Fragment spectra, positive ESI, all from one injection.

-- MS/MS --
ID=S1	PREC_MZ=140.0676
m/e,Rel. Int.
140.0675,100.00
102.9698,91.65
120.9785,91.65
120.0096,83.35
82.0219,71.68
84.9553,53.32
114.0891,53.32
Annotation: Best ion formula, uncertain: C5H11NNaO2+. Another ion of the same compound would help confirm this. Some main peaks are unassigned, so the spectrum may be mixed. Eluted at 6.1 min.

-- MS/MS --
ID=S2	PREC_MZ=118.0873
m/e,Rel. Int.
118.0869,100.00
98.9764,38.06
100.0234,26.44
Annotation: Best ion formula, uncertain: C5H12NO2+. A better scan would help confirm this. Eluted at 5.7 min.

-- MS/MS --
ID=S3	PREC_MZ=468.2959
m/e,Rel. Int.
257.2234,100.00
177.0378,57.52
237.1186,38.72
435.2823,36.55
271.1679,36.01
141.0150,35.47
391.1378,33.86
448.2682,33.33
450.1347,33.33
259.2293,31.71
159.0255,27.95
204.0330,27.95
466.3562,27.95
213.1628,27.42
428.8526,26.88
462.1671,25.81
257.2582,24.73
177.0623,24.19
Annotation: Best ion formula, uncertain: C25H42NO7+. Some main peaks are unassigned, so the spectrum may be mixed. Eluted at 5.7 min.

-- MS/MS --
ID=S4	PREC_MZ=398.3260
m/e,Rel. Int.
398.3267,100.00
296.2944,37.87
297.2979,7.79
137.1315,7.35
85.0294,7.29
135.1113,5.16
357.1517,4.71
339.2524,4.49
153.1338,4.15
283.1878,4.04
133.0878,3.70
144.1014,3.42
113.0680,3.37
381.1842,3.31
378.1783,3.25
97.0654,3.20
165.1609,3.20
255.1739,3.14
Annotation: Best ion formula, uncertain: C23H44NO4+. Eluted at 6.0 min.
Assigned peaks: 85.0294 C4H5O2+; 97.0654 C6H9O+; 137.1315 C10H17+; 144.1014 C7H14NO2+; 283.1878 C16H27O4+ (loss of C7H17N); 296.2944 C19H38NO+ (loss of C4H6O3); 339.2524 C20H35O4+ (loss of C3H9N); 398.3267 C23H44NO4+ (precursor)

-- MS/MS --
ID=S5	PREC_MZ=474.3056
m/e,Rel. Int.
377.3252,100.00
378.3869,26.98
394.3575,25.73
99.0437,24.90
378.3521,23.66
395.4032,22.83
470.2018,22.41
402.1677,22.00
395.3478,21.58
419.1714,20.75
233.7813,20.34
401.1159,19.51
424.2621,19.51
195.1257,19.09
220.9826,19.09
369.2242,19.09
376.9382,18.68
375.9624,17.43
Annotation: Best ion formula, uncertain: C21H48NO8S+. A better scan would help confirm this. Some main peaks are unassigned, so the spectrum may be mixed. Eluted at 6.3 min.

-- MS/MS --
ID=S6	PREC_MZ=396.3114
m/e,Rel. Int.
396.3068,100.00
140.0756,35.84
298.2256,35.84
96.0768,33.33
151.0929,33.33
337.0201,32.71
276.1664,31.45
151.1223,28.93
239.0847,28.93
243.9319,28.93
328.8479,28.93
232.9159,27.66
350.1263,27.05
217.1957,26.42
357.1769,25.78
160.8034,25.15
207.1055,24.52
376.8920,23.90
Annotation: Best ion formula, uncertain: C23H42NO4+. A better scan would help confirm this. Some main peaks are unassigned, so the spectrum may be mixed. Eluted at 5.8 min.

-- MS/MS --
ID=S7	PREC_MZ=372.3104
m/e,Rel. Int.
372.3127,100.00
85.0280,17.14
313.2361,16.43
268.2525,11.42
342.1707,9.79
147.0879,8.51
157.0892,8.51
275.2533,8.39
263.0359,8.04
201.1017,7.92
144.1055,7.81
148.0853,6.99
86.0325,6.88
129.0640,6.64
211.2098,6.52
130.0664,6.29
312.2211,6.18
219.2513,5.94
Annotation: Best ion formula, uncertain: C21H42NO4+. A better scan would help confirm this. Eluted at 5.8 min.

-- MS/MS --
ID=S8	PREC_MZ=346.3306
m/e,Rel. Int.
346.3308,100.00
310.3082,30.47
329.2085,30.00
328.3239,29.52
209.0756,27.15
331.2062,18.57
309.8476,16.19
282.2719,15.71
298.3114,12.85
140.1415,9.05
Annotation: Composition C20H44NO3+; not identified further. A better scan would help confirm this. Eluted at 6.1 min.

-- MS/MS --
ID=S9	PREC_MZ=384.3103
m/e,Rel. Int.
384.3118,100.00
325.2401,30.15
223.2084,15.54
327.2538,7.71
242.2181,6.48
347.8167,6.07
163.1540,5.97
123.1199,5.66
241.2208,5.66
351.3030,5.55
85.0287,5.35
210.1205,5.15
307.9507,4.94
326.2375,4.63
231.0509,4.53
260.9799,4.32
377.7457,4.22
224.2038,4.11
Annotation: Composition C22H42NO4+; not identified further. Eluted at 5.8 min.

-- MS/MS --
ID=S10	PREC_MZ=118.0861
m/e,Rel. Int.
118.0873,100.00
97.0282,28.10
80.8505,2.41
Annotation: Best ion formula, uncertain: C5H12NO2+. A better scan would help confirm this. Eluted at 6.0 min.

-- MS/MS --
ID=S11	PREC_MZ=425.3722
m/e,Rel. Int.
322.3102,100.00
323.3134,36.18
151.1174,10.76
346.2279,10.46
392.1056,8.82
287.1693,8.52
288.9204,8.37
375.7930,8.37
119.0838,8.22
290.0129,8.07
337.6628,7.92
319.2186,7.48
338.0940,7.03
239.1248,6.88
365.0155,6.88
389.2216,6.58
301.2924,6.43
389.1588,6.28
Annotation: Likely formula C25H48N2O3 ([M+H]+, ion C25H49N2O3+). A better scan would help confirm this. Eluted at 6.2 min.
Assigned peaks: 322.3102 C21H40NO+ (loss of C4H9NO2)
Candidates, with the chance of each: CCCCCCCCC=CCCCCCCCC(=O)NCCC[N+](C)(C)CC(=O)[O-] as [M+H]+: 0.32; CCCCCCCCC=CCCCCCCCC(=O)NCCC[N+](C)(C)CC(=O)O as [M]+: 0.05; none of these: 0.63

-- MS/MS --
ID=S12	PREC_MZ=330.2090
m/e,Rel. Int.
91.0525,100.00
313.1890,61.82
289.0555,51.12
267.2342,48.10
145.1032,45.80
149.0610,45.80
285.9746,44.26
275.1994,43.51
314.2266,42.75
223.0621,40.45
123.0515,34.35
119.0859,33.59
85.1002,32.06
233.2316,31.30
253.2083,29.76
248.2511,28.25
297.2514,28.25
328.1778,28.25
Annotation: Fragments with one fitting formula: 119.0859 C9H11+, 85.1002 C6H13+. Eluted at 6.0 min.

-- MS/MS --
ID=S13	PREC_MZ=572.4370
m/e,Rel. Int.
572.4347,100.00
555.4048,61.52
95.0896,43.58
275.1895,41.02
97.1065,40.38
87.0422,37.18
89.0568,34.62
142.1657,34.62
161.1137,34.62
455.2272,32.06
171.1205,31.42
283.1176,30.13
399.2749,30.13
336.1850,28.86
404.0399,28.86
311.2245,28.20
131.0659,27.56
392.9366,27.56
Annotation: Best ion formula, uncertain: C28H62NO10+. The call may need more than this one scan. Some main peaks are unassigned, so the spectrum may be mixed. Eluted at 6.1 min.

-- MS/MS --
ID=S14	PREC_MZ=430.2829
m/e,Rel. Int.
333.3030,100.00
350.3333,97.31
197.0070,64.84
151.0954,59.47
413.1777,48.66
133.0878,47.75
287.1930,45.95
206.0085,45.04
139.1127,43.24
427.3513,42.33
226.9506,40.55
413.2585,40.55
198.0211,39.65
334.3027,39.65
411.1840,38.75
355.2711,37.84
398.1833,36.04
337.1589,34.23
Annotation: Composition C19H44NO7S+; not identified further. A better scan would help confirm this. Eluted at 6.2 min.

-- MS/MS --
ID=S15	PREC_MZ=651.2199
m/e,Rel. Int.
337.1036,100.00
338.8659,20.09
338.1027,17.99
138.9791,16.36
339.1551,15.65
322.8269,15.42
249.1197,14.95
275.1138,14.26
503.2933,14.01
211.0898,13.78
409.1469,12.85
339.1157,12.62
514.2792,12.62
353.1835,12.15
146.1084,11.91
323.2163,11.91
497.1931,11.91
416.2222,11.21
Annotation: Best ion formula, uncertain: C36H36NaO10+. A better scan would help confirm this. Eluted at 5.6 min.

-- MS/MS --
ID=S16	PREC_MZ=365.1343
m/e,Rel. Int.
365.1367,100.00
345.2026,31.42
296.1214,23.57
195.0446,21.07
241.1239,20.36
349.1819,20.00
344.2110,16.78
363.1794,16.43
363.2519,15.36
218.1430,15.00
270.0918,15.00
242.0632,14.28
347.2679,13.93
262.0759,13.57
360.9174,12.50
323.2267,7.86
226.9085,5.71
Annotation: Best ion formula, uncertain: C20H22NaO5+. Another ion of the same compound would help confirm this. Some main peaks are unassigned, so the spectrum may be mixed. Eluted at 6.3 min.

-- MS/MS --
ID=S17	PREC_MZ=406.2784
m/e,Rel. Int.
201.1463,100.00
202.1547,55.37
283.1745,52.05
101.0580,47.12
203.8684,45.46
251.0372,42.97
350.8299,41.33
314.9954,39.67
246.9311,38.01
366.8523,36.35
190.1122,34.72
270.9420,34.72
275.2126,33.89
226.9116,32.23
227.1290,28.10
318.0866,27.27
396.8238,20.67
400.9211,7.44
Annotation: Best ion formula, uncertain: C20H40NO7+. A better scan would help confirm this. Some main peaks are unassigned, so the spectrum may be mixed. Eluted at 5.7 min.

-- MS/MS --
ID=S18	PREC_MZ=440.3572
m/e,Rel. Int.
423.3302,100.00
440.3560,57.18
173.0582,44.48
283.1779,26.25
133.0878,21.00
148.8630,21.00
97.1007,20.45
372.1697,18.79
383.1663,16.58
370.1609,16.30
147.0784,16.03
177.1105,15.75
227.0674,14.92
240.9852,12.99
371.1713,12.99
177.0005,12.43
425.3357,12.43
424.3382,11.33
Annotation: Mass differences fit NH3 to 423.3302. Fragments with one fitting formula: 97.1007 C7H13+. Eluted at 6.1 min.

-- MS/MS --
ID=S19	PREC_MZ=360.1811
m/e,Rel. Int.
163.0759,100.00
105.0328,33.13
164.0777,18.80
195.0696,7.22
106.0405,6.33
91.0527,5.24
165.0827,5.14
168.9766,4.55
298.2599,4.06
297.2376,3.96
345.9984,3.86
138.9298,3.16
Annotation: Likely Di(propylene glycol) dibenzoate, CC(COCC(C)OC(=O)c1ccccc1)OC(=O)c1ccccc1 or a close isomer (C20H22O5, [M+NH4]+). A better scan would help confirm this. Eluted at 6.3 min.
Assigned peaks: 91.0527 C7H7+; 105.0328 C7H5O+; 163.0759 C10H11O2+ (loss of C10H15NO3)
Candidates for C20H22O5 [M+NH4]+, with the chance of each: Di(propylene glycol) dibenzoate, CC(COCC(C)OC(=O)c1ccccc1)OC(=O)c1ccccc1: 0.46; 2-(2-benzoyloxypropoxy)propyl benzoate, CC(COC(=O)c1ccccc1)OCC(C)OC(=O)c1ccccc1: 0.19; 2-(1-benzoyloxypropan-2-yloxy)propyl benzoate, CC(COC(=O)c1ccccc1)OC(C)COC(=O)c1ccccc1: 0.09; 3-(3-benzoyloxypropoxy)propyl benzoate, O=C(OCCCOCCCOC(=O)c1ccccc1)c1ccccc1: 0.08; none of these: 0.18

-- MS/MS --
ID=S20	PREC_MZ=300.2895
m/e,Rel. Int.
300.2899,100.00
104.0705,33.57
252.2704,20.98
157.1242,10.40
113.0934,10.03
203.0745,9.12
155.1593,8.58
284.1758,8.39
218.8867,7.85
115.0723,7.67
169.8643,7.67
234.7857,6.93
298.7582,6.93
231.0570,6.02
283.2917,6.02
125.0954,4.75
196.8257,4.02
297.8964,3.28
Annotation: Composition C18H38NO2+; not identified further. Eluted at 5.6 min.

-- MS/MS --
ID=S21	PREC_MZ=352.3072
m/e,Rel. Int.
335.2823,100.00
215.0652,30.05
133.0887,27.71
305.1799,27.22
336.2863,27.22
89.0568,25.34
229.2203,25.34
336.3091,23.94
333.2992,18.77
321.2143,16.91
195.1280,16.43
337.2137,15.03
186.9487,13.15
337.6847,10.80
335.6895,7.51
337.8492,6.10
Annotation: Composition C18H42NO5+; not identified further. A better scan would help confirm this. Eluted at 6.1 min.

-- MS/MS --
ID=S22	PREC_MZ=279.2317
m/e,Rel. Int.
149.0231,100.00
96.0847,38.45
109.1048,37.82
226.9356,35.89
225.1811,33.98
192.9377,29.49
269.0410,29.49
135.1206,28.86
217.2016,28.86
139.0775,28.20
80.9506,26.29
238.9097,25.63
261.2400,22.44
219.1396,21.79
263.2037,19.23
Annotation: Composition C18H31O2+; not identified further. A better scan would help confirm this. Some main peaks are unassigned, so the spectrum may be mixed. Eluted at 6.1 min.

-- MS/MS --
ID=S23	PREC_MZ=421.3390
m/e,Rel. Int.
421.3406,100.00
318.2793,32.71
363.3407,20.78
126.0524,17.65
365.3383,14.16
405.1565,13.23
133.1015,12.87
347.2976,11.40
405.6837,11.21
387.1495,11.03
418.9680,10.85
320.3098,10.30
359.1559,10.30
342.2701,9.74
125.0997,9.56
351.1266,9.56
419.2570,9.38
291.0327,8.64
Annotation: Best ion formula, uncertain: C23H46N2NaO3+. A better scan would help confirm this. Eluted at 6.0 min.

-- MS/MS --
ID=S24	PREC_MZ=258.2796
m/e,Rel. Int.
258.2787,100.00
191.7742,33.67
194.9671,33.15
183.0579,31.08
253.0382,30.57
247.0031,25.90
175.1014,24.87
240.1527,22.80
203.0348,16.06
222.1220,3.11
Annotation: Best ion formula, uncertain: C16H36NO+. A better scan would help confirm this. Some main peaks are unassigned, so the spectrum may be mixed. Eluted at 5.9 min.

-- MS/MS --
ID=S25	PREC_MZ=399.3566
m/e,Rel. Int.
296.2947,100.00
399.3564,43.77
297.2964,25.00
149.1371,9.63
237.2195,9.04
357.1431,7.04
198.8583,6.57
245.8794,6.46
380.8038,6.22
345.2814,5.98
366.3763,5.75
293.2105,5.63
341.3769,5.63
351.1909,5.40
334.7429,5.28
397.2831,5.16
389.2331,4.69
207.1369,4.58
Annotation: Best ion formula, uncertain: C23H47N2O3+. Eluted at 6.0 min.
Assigned peaks: 207.1369 C13H19O2+ (loss of C10H28N2O); 237.2195 C16H29O+ (loss of C7H18N2O2); 296.2947 C19H38NO+ (loss of C4H9NO2); 399.3564 C23H47N2O3+ (precursor)
Candidates for C23H46N2O3 [M+H]+, with the chance of each: pendecamaine, CCCCCCCCCCCCCCCC(=O)NCCC[N+](C)(C)CC(=O)[O-]: 0.50; none of these: 0.50

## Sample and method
Organism: Homo sapiens
Mass spectrometer: maXis
Treatment: personal products before study
Material: skin swab, Armpit
Method: C18 positive ESI, maXis Q-TOF
Clinical group: healthy
Time: week 0.5
Study: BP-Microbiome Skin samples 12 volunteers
